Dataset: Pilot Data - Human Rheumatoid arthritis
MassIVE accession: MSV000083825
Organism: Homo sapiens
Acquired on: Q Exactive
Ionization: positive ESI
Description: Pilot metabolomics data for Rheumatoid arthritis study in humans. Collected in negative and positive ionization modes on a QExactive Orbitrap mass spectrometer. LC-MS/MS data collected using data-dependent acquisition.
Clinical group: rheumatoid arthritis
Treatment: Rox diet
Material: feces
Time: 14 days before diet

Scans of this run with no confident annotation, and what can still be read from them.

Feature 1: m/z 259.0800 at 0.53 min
71.061 28 C3H7N2+, 84.081 2, 113.017 3, 155.039 40 C5H7N4S+ (piece *Cc1csc(N=C(N)N)n1), 189.026 100 C5H9N4S2+ (piece *SCc1csc(N=C(N)N)n1)
Annotation: [M+H]+ of C8H14N6S2, probably N=C(N)CCSCc1csc(N=C(N)N)n1. Class: Azoles.
Structure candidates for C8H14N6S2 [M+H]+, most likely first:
- 72% N=C(N)CCSCc1csc(N=C(N)N)n1
- 28% something else

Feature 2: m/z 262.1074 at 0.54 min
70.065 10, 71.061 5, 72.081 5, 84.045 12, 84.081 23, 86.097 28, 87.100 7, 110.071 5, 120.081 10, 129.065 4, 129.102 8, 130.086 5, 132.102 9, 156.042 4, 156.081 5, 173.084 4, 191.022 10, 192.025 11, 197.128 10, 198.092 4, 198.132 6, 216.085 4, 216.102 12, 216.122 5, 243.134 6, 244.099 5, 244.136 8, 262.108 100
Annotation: Tentative composition C14H16NO4+. Another ion of the same compound would help confirm this.

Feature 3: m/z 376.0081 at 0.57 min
70.066 10 C4H8N+, 72.081 12 C4H10N+, 84.044 8 C4H6NO+, 84.081 27, 86.097 23, 95.878 3, 102.055 4, 110.072 4, 116.071 5, 120.081 6, 129.102 12, 130.049 4, 130.086 5, 183.113 4, 197.130 4, 201.124 10, 215.140 4, 226.147 4, 262.087 5, 297.035 100 C8H14KN6S2+, 303.287 4
Annotation: [M+K]+ of C8H15N7O2S3, probably famotidine, NC(N)=Nc1nc(CSCCC(N)=NS(N)(=O)=O)cs1. Class: Azoles. Another ion of the same compound would help confirm this.

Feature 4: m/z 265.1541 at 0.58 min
70.066 10 C4H8N+, 72.081 6 C4H10N+, 74.060 3 C3H8NO+, 84.044 5 C4H6NO+, 84.081 17 C5H10N+, 86.096 9 C5H12N+, 88.039 8 C3H6NO2+, 104.053 5, 110.071 4, 116.070 5 C5H10NO2+, 119.894 4, 120.081 5 C8H10N+, 122.071 14, 130.051 4 C5H8NO3+, 130.087 4 C6H12NO2+, 134.010 3, 136.076 11 C8H10NO+, 144.048 3, 144.065 3 C6H10NO3+, 148.076 7 C9H10NO+, 149.032 11, 150.066 3, 166.086 13 C9H12NO2+, 219.115 6, 219.149 13 C13H19N2O+, 247.064 7, 247.109 8, 265.156 100 C14H21N2O3+ (precursor)
Annotation: Ion C14H21N2O3+, likely [M+H]+ of C14H20N2O3; structure open.

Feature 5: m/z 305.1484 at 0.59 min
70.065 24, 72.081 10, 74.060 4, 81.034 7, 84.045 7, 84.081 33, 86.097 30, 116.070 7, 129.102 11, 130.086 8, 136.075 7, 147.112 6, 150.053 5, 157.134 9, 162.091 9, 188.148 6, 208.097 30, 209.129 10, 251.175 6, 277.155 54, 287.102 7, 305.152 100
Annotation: Losses from the precursor: CO to 277.155. Small ions: 157.134 C8H17N2O+, 147.112 C6H15N2O2+, 129.102 C6H13N2O+, 116.070 C5H10NO2+, 86.097 C5H12N+, 84.081 C5H10N+, 84.045 C4H6NO+, 81.034 C5H5O+, 74.060 C3H8NO+, 72.081 C4H10N+, 70.065 C4H8N+. Candidate ion formulas, none certain: C16H21N2O4+ (score 0.11, explains 82%). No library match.

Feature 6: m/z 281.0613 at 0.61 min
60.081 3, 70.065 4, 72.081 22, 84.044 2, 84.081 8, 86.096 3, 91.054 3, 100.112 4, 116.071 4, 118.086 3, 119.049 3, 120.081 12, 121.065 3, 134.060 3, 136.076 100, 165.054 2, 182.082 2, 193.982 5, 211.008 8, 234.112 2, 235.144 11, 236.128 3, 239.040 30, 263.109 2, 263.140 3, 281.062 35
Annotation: Ion formula C8H14N6NaS2+; adduct and structure open. Another ion of the same compound would help confirm this.

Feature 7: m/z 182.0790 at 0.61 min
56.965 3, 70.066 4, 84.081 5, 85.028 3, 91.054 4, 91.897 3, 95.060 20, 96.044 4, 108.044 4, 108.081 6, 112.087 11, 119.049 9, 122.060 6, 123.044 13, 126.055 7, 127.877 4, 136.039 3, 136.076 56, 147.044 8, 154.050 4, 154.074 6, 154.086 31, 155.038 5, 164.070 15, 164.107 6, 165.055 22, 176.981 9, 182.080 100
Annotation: Small ions: 154.050 C7H8NO3+, 126.055 C6H8NO2+, 123.044 C7H7O2+, 112.087 C5H10N3+, 108.044 C6H6NO+, 85.028 C4H5O2+, 84.081 C5H10N+, 70.066 C4H8N+. No formula scored well. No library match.

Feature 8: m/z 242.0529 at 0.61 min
71.061 4, 83.060 3, 112.037 2, 113.017 22 C4H5N2S+, 129.102 3, 138.012 11 C5H4N3S+, 153.052 2, 155.039 100 C5H7N4S+ (piece *Cc1csc(N=C(N)N)n1), 200.031 5 C7H10N3S2+, 224.090 3, 225.026 2, 242.053 26 C8H12N5S2+ (precursor)
Annotation: [M+H]+ of C8H11N5S2, probably N#CCCSCc1csc(N=C(N)N)n1. Class: Azoles.
Structure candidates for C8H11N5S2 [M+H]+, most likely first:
- 73% N#CCCSCc1csc(N=C(N)N)n1
- 27% something else
